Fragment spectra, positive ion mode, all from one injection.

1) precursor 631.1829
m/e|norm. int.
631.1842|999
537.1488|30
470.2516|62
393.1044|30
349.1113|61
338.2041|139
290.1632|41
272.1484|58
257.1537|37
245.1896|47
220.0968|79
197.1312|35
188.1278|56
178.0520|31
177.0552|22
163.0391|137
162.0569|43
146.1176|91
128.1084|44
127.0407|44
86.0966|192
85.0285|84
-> Low-mass fragments fit 86.0966 C5H12N+, 85.0285 C4H5O2+. Commonly read as 86.0966 (leucine or isoleucine immonium), though other structures fit. No formula scored well. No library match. Retention time: 1.9 min.

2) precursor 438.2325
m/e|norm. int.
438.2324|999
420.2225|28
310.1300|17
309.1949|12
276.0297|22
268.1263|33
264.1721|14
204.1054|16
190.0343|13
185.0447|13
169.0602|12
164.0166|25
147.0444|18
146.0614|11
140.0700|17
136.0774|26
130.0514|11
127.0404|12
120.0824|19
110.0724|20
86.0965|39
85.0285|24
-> Losses from the precursor: H2O to 420.2225. Low-mass fragments fit 169.0602 C7H9N2O3+, 86.0965 C5H12N+, 85.0285 C4H5O2+. Commonly read as 86.0965 (leucine or isoleucine immonium), though other structures fit. No formula scored well. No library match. Retention time: 1.8 min.

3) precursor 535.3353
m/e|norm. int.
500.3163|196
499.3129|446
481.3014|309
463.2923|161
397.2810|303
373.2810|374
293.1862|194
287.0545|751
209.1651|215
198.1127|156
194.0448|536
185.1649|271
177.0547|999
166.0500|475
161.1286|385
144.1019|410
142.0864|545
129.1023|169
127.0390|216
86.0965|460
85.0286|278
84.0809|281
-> Losses from the precursor: 2 H2O to 499.3129, C6H10O5 to 373.2810. Low-mass fragments fit 86.0965 C5H12N+, 85.0286 C4H5O2+, 84.0809 C5H10N+. Commonly read as 86.0965 (leucine or isoleucine immonium), 84.0809 (lysine or pipecolate immonium), though other structures fit. No formula scored well. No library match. Retention time: 2.0 min.

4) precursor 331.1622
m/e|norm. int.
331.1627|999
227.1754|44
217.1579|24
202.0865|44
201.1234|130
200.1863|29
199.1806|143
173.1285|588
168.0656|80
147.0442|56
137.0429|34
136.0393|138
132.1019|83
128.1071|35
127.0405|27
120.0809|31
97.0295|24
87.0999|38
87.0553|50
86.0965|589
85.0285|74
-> Low-mass fragments fit 120.0809 C8H10N+, 87.0553 C3H7N2O+, 86.0965 C5H12N+, 85.0285 C4H5O2+. Commonly read as 86.0965 (leucine or isoleucine immonium), though other structures fit. No formula scored well. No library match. Retention time: 2.3 min.

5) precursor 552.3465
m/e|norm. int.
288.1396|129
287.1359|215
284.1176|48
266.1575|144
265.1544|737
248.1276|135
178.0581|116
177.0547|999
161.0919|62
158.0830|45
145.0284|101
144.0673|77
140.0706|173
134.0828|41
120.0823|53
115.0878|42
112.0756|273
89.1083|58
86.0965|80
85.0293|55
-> Low-mass fragments fit 161.0919 C6H13N2O3+, 89.1083 C4H13N2+, 86.0965 C5H12N+, 85.0293 C4H5O2+. No formula scored well. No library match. Retention time: 1.7 min.

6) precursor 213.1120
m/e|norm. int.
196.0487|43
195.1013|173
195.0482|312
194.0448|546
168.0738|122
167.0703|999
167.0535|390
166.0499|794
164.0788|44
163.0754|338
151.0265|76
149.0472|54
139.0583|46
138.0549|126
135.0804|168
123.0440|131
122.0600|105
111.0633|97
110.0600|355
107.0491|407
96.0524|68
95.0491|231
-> Ion C11H17O4+, likely [M+H]+ of C11H16O4; structure open. Much of the strong signal is not assigned to this ion. Retention time: 1.9 min.

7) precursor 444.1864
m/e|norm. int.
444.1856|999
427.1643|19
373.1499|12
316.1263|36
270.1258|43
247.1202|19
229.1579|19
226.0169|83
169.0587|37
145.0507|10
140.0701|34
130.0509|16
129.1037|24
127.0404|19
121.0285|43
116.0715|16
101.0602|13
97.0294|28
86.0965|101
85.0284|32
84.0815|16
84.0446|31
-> Low-mass fragments fit 116.0715 C5H10NO2+, 101.0602 C5H9O2+, 86.0965 C5H12N+, 85.0284 C4H5O2+, 84.0815 C5H10N+, 84.0446 C4H6NO+. Commonly read as 86.0965 (leucine or isoleucine immonium), 84.0815 (lysine or pipecolate immonium), 84.0446 (glutamate or glutamine fragment), though other structures fit. No formula scored well. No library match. Retention time: 1.8 min.

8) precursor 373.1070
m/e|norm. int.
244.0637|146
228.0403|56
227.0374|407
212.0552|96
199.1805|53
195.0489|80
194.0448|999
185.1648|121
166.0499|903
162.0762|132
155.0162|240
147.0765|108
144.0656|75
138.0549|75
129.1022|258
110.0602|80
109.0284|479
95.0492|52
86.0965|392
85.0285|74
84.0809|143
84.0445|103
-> Losses from the precursor: C5H7NO3 to 244.0637. Low-mass fragments fit 147.0765 C5H11N2O3+, 144.0656 C6H10NO3+, 86.0965 C5H12N+, 85.0285 C4H5O2+, 84.0809 C5H10N+, 84.0445 C4H6NO+. Commonly read as 86.0965 (leucine or isoleucine immonium), though other structures fit. Tentative formulas, best first: C15H21N2O7S+ 0.16. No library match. Retention time: 1.8 min.

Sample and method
Species: Zea mays with Bacillus subtilis
Mass spectrometer: Q-Exactive
Preparation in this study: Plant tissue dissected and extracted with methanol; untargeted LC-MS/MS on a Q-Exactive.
Extract: methanol
Treatment: Bacillus subtilis inoculation
Material: corn plant tissue
Data set: Corn-Bacillus Interaction V
